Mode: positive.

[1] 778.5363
595.4712 100
146.9822 57 (C2H5NaO4P+)
573.4888 27 (C37H65O4+)
719.4637 20 (C39H69NaO8P+)
184.0738 20
778.5374 6 (C42H78NNaO8P+ (precursor))
463.2226 5 (C23H37NaO6P+)
313.2746 4 (C19H37O3+)
185.0775 2
Tentative composition C42H78NNaO8P+. Retention 18.0 min.

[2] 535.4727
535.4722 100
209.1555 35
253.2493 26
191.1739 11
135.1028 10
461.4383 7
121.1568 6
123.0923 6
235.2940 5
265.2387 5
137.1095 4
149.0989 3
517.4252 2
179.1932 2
Composition C34H63O4+; not identified further. A better scan would help confirm this. Retention 18.0 min.

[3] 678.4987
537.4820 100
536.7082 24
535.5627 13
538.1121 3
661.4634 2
Tentative composition C36H71NO8P+. The selected precursor is its M+2 isotope peak. Retention 18.1 min.

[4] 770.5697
184.0440 100
645.5510 21
646.5333 18 (C40H73NO3P+)
Tentative composition C43H81NO8P+. Retention 18.1 min.

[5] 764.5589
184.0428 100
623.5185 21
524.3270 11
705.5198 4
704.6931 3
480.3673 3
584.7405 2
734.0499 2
Tentative composition C44H79NO7P+. A better scan would help confirm this. Retention 18.4 min.

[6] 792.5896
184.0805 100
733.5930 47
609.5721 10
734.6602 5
Tentative composition C46H83NO7P+. Retention 18.6 min.

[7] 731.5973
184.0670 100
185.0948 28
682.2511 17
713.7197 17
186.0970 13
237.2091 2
Tentative composition C41H82N2O6P+. The selected precursor is its M+2 isotope peak. Retention 18.6 min.

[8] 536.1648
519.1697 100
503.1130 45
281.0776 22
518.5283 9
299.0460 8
Likely siloxane background ion. A better scan would help confirm this. Retention 18.7 min.

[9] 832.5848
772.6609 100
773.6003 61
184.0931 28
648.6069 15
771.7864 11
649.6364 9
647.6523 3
Tentative composition C48H83NO8P+. A better scan would help confirm this. Some main peaks are unassigned, so the spectrum may be mixed. Retention 18.8 min.

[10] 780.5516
597.4863 100
146.9819 60 (C2H5NaO4P+)
721.4801 56 (C39H71NaO8P+)
780.5508 31 (C42H80NNaO8P+ (precursor))
575.5038 25
110.9021 6
316.3396 6
440.9402 6
232.8435 6
467.9743 6
274.2681 5
579.1642 5
220.1660 5
656.1739 5
C42H80NNaO8P+; most likely C42H80NO8P as [M+Na]+. No structure assigned. Retention 18.9 min.

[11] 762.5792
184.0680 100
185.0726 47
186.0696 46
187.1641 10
Tentative composition C45H81NO6P+. Some main peaks are unassigned, so the spectrum may be mixed. Retention 18.9 min.

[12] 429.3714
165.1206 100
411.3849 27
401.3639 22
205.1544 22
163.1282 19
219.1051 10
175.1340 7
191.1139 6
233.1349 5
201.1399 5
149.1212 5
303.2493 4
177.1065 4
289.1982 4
Tentative composition C29H49O2+. A better scan would help confirm this. Some main peaks are unassigned, so the spectrum may be mixed. Retention 19.0 min.

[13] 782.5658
722.5131 100 (C39H74NNaO7P+)
723.5168 44
184.0526 17
598.4890 15
721.5032 10
599.4775 7 (C33H69NaO5P+)
597.4728 4
Tentative composition C42H82NNaO8P+. A better scan would help confirm this. Retention 19.1 min.

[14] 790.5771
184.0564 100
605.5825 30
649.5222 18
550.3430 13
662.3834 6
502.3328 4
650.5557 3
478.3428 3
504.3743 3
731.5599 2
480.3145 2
Tentative composition C46H81NO7P+. A better scan would help confirm this. Retention 19.1 min.

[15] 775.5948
146.9821 100
592.5302 65 (C37H70NO4+)
570.5485 52
716.5231 16 (C39H75NO8P+)
474.2982 6 (C24H45NO6P+)
775.5969 5 (C42H84N2O8P+ (precursor))
184.0738 4 (C5H15NO4P+)
272.2970 3
225.2219 2
427.2223 2
Tentative composition C42H84N2O8P+. A better scan would help confirm this. Retention 19.4 min.

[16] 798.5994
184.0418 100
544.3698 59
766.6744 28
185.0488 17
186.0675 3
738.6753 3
Tentative composition C45H85NO8P+. A better scan would help confirm this. Retention 19.4 min.

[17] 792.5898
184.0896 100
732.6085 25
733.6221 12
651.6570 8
Tentatively the lipid PC 38:4 (C46H84NO8P, [M+H-H2O]+). Retention 19.4 min.

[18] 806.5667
623.5026 100
747.4949 54 (C41H73NaO8P+)
146.9822 43 (C2H5NaO4P+)
806.5691 31 (C44H82NNaO8P+ (precursor))
601.5204 25 (C39H69O4+)
491.2540 3
184.0738 3
Tentative composition C44H82NNaO8P+. Class: Glycerophospholipids. Retention 19.5 min.

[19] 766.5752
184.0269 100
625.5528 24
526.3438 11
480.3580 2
Tentative composition C44H81NO7P+. A better scan would help confirm this. Retention 19.6 min.

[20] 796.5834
184.0737 100 (C5H15NO4P+)
737.5546 29
736.5977 27
612.5578 4 (C37H74NO5+)
735.7774 4
613.5657 3
Tentative composition C45H83NO8P+. Retention 19.7 min.

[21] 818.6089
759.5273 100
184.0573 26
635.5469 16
Tentative composition C48H85NO7P+. A better scan would help confirm this. Retention 19.7 min.

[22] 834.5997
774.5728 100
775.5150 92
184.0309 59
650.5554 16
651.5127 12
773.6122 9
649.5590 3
Tentative composition C48H85NO8P+. A better scan would help confirm this. Retention 19.8 min.

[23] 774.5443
390.2640 100 (C23H36NO4+)
184.0849 31
385.2719 31 (C18H42O6P+)
756.5541 17
185.0517 6
649.4991 4
650.5372 3
Tentative composition C45H77NO7P+. Retention 19.9 min.

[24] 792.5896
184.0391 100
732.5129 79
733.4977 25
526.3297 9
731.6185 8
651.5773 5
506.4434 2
Tentative composition C46H83NO7P+. Retention 19.9 min.

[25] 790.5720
731.5005 100 (C41H73NaO7P+)
607.5081 43
146.9822 20 (C2H5NaO4P+)
585.5256 18 (C39H69O3+)
732.5044 17
790.5745 14 (C44H82NNaO7P+ (precursor))
608.5113 7
586.5295 3
C44H82NNaO7P+; most likely C44H82NO7P as [M+Na]+. No structure assigned. Retention 19.9 min.

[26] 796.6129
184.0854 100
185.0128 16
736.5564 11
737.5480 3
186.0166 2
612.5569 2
Tentative composition C46H85NO7P+. The selected precursor is its M+2 isotope peak. Retention 20.0 min.

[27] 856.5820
673.5184 100
146.9822 37 (C2H5NaO4P+)
651.5368 19 (C43H71O4+)
674.5231 17
797.5123 16 (C45H75NaO8P+)
513.2395 4 (C27H39NaO6P+)
652.5421 3
798.5130 3
856.5848 3 (C48H84NNaO8P+ (precursor))
469.2707 2
Tentatively the lipid PC 40:6 (C48H84NO8P, [M+Na]+). Retention 20.2 min.

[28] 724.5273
364.2652 100 (C25H34NO+)
361.3116 30 (C24H41O2+)
706.5646 15
599.5630 4
600.5612 3
266.2939 3
583.6184 3
Likely the lipid PE 36:3 (C41H76NO8P, [M+H-H2O]+). Retention 20.3 min.

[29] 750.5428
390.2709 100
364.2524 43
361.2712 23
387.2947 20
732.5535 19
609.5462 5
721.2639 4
Composition C43H77NO7P+; not identified further. A better scan would help confirm this. Retention 20.3 min.

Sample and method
Instrument: LTQ Velos ETD
Run type: pooled QC
Method: LC-MS/MS lipidomics positive mode
Title: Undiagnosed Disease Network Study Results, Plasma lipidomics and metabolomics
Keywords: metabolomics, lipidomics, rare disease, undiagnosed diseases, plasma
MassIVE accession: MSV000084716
